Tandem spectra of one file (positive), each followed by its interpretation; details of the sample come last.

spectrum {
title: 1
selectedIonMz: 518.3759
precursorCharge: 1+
57.0700 <1000> = C4H9+
58.0743 <61>
77.0370 <70> = C6H5+
91.0549 <48> = C7H7+
147.1154 <95> = C11H15+
155.0230 <274>
173.0334 <111>
249.0660 <721> = C13H14O3P+
250.0701 <136>
}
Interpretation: C31H53NO3P+; most likely C31H49O3P as [M+NH4]+. No structure assigned. Elutes at 3.1 min.

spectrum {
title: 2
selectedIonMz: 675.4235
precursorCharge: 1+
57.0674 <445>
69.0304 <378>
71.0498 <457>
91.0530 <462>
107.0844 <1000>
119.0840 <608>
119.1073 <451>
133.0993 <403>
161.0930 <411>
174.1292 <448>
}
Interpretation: Small ions: 119.1073 C6H15O2+. No confident formula. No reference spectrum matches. Elutes at 3.1 min.

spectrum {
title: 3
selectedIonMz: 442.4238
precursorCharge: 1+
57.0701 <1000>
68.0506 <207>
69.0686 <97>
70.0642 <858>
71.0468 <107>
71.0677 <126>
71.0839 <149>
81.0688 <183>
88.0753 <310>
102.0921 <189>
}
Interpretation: Tentative formulas, best first: C27H56NO3+ 0.77. Top candidate: [M+H]+ of C27H55NO3. Under C27H56NO3+: peaks explained: 102.0921 C5H12NO+, 88.0753 C4H10NO+, 81.0688 C6H9+, 71.0839 C5H11+, 70.0642 C4H8N+, 69.0686 C5H9+, 68.0506 C4H6N+, 57.0701 C4H9+. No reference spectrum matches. Elutes at 3.3 min.

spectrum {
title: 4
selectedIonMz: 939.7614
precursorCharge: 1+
55.0536 <497> = C4H7+
67.0530 <391>
69.0696 <1000> = C5H9+
83.0843 <586> = C6H11+
95.0843 <480>
97.0992 <214> = C7H13+
109.1015 <211> = C8H13+
119.0857 <224> = C9H11+
135.1164 <264> = C10H15+
321.2391 <180>
}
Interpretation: C57H104NaO8+; most likely C57H104O8 as [M+Na]+. No structure assigned. Elutes at 3.4 min.

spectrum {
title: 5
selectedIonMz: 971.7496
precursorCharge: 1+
55.0546 <302> = C4H7+
69.0695 <423> = C5H9+
81.0695 <482> = C6H9+
95.0855 <587> = C7H11+
321.2361 <347> = C18H34NaO3+
337.2324 <419> = C18H34NaO4+
339.2451 <458>
657.5005 <410>
675.5116 <1000>
676.5195 <305>
}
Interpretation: Tentative composition C57H104NaO10+. Elutes at 3.4 min.

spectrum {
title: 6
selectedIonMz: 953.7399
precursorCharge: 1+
57.0688 <338> = C4H9+
67.0542 <812> = C5H7+
69.0690 <631> = C5H9+
81.0690 <1000> = C6H9+
83.0837 <594> = C6H11+
95.0853 <575> = C7H11+
123.1168 <393> = C9H15+
321.2369 <512>
655.4841 <373>
657.5054 <396> = C41H69O6+
}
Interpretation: Tentative composition C59H101O9+. Elutes at 3.5 min.

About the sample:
Organism or sample type: Antarctic bacteria
Mass spectrometer: Agilent QTOF
Study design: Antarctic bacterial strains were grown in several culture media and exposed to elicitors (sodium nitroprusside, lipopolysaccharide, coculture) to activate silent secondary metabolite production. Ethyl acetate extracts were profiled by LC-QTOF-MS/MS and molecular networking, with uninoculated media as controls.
Medium: CGA
Dataset: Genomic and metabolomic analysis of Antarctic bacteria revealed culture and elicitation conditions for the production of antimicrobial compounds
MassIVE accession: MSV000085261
